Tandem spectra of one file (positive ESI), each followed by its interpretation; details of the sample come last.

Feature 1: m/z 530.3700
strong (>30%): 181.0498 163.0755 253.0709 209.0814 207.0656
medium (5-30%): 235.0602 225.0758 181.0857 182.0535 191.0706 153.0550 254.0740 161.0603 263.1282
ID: Ion C28H52NO8+, likely [M+NH4]+ of C28H48O8; structure open. This scan alone may not settle the call. Confidence 0.82. Eluted at 7.6 min.
Annotated peaks: 263.1282 = C15H19O4+; 253.0709 = C12H13O6+; 235.0602 = C12H11O5+; 225.0758 = C11H13O5+; 209.0814 = C11H13O4+; 207.0656 = C11H11O4+; 191.0706 = C11H11O3+; 181.0857 = C10H13O3+; 181.0498 = C9H9O4+; 163.0755 = C10H11O2+; 161.0603 = C10H9O2+; 153.0550 = C8H9O3+

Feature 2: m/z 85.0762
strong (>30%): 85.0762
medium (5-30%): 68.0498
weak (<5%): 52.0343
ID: Ion C4H9N2+, likely [M+H]+ of C4H8N2; structure open. This scan alone may not settle the call. Confidence 0.84. Eluted at 7.6 min.
Annotated peaks: 85.0762 = C4H9N2+ precursor; 68.0498 = C4H6N+

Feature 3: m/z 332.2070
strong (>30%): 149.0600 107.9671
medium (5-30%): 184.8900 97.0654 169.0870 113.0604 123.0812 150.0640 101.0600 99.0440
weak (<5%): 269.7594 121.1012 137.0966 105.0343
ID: Ion C16H30NO6+, likely [M+NH4]+ of C16H26O6; structure open. This scan alone may not settle the call. Confidence 0.82. Eluted at 7.9 min.
Annotated peaks: 169.0870 = C9H13O3+; 149.0600 = C9H9O2+; 137.0966 = C9H13O+; 121.1012 = C9H13+; 113.0604 = C6H9O2+; 101.0600 = C5H9O2+; 99.0440 = C5H7O2+; 97.0654 = C6H9O+

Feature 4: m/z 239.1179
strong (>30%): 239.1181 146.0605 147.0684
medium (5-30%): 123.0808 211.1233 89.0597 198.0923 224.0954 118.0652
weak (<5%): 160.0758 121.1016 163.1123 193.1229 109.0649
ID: Ion formula probably C15H15N2O+. This spectrum alone may not be enough to confirm it. Confidence 0.84. Eluted at 7.7 min.
Annotated peaks: 239.1181 = C15H15N2O+ precursor; 224.0954 = C14H12N2O+•; 211.1233 = C14H15N2+; 198.0923 = C13H12NO+; 160.0758 = C10H10NO+; 147.0684 = C9H9NO+•; 146.0605 = C9H8NO+; 118.0652 = C8H8N+; 109.0649 = C7H9O+

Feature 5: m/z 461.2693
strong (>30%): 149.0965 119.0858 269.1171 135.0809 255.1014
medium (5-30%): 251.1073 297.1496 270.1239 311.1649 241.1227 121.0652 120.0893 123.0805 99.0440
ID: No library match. Candidate ion formulas, none certain: C22H41N2O6S+ (score 0.14, explains 97%). By mass alone: 149.0965 C10H13O+, 135.0809 C9H11O+, 121.0652 C8H9O+, 119.0858 C9H11+. Eluted at 7.8 min.

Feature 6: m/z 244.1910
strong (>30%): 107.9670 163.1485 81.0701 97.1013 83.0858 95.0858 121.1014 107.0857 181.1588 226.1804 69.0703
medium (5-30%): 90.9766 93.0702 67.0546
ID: Ion C13H26NO3+, likely [M+H]+ of C13H25NO3; structure open. Confidence 0.93. Eluted at 7.4 min.
Annotated peaks: 226.1804 = C13H24NO2+; 181.1588 = C12H21O+; 163.1485 = C12H19+; 121.1014 = C9H13+; 107.0857 = C8H11+; 97.1013 = C7H13+; 95.0858 = C7H11+; 93.0702 = C7H9+; 83.0858 = C6H11+; 81.0701 = C6H9+; 69.0703 = C5H9+; 67.0546 = C5H7+
Possible structures for C13H25NO3 [M+H]+ (probability): 0.12 13-amino-13-oxotridecanoic acid, NC(=O)CCCCCCCCCCCC(=O)O (in silico); 0.88 none of these

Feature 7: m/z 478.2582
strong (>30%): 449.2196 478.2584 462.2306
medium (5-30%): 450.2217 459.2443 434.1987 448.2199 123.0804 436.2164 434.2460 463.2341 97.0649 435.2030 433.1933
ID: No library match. Candidate ion formulas, none certain: C29H36NO5+ (score 0.17, explains 60%). By mass alone: 97.0649 C6H9O+. Eluted at 7.3 min.

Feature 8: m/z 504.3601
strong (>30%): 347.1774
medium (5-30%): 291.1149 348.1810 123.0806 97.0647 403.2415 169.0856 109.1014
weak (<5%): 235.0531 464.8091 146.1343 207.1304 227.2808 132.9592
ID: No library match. Candidate ion formulas, none certain: C30H51NO3P+ (score 0.17, explains 63%). By mass alone: 109.1014 C8H13+. Eluted at 8.1 min.

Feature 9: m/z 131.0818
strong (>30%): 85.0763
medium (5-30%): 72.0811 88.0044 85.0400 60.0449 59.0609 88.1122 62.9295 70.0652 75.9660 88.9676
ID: Ion C5H11N2O2+, likely [M+H]+ of C5H10N2O2; structure open. Likely class: Carboxylic acids and derivatives. Confidence 0.84. Eluted at 8.1 min.
Annotated peaks: 85.0763 = C4H9N2+; 85.0400 = C3H5N2O+; 72.0811 = C4H10N+; 70.0652 = C4H8N+; 60.0449 = C2H6NO+; 59.0609 = C2H7N2+
Possible structures for C5H10N2O2 [M+H]+ (probability): 0.20 O=C(O)C1CCCNN1; 0.06 1-amino-l-proline, NN1CCCC1C(=O)O; 0.05 piperazine-2-carboxylic acid, O=C(O)C1CNCCN1; 0.69 none of these

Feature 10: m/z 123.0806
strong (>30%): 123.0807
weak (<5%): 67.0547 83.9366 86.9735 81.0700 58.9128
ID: The ion is C8H11O+. Eluted at 7.3 min.

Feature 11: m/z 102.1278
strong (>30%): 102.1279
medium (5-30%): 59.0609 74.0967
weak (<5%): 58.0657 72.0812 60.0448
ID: The ion is C6H16N+. Likely class: Organonitrogen compounds. Confidence 1.00. Eluted at 8.0 min.
Annotated peaks: 102.1279 = C6H16N+ precursor; 74.0967 = C4H12N+; 72.0812 = C4H10N+; 58.0657 = C3H8N+

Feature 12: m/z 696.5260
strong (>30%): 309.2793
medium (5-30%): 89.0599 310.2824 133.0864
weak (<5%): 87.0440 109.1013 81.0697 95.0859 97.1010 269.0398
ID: Tentatively CCCCCCCCC=CCCCCCCCC(=O)OCCOCCOCCOCCOCCOCCOCCOCCOCCO or a related isomer (C36H70O11, [M+NH4]+). Likely class: Fatty Acyls. Confidence 0.65. Eluted at 7.5 min.
Annotated peaks: 309.2793 = C20H37O2+; 133.0864 = C6H13O3+; 89.0599 = C4H9O2+
Possible structures for C36H70O11 [M+NH4]+ (probability): 0.65 CCCCCCCCC=CCCCCCCCC(=O)OCCOCCOCCOCCOCCOCCOCCOCCOCCO; 0.35 none of these

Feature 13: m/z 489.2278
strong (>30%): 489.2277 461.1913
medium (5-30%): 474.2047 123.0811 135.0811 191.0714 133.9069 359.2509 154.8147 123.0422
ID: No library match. No confident formula. By mass alone: 135.0811 C9H11O+. Eluted at 7.6 min.

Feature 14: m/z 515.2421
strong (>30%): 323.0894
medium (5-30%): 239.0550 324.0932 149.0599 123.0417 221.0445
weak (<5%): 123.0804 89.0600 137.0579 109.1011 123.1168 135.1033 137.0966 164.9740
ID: Ion formula probably C30H36NaO6+. Another ion of the same compound would help confirm this. Confidence 0.56. Eluted at 7.5 min.
Annotated peaks: 323.0894 = C17H16NaO5+; 239.0550 = C11H11O6+; 221.0445 = C11H9O5+; 149.0599 = C9H9O2+; 123.0417 = C5H8NaO2+

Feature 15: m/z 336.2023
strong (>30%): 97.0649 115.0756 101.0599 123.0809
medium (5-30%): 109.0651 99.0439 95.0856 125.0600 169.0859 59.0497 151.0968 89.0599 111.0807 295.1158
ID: Ion C15H30NO7+, likely [M+NH4]+ of C15H26O7; structure open. Confidence 0.87. Eluted at 7.4 min.
Annotated peaks: 169.0859 = C9H13O3+; 151.0968 = C6H15O4+; 125.0600 = C7H9O2+; 115.0756 = C6H11O2+; 111.0807 = C7H11O+; 109.0651 = C7H9O+; 101.0599 = C5H9O2+; 99.0439 = C5H7O2+; 97.0649 = C6H9O+; 95.0856 = C7H11+; 89.0599 = C4H9O2+; 59.0497 = C3H7O+

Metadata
Organism: Homo sapiens
Instrument: Q Exactive
Preparation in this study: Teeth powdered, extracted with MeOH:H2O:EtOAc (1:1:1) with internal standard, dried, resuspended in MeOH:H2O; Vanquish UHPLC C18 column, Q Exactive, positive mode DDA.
Run details: method: C18 LC-MS/MS positive mode DDA, Q Exactive; material: tooth crown (enamel and dentin); treatment: peroxymonosulfate bleaching
Study: phase 3 300 human teeth samples
Accession: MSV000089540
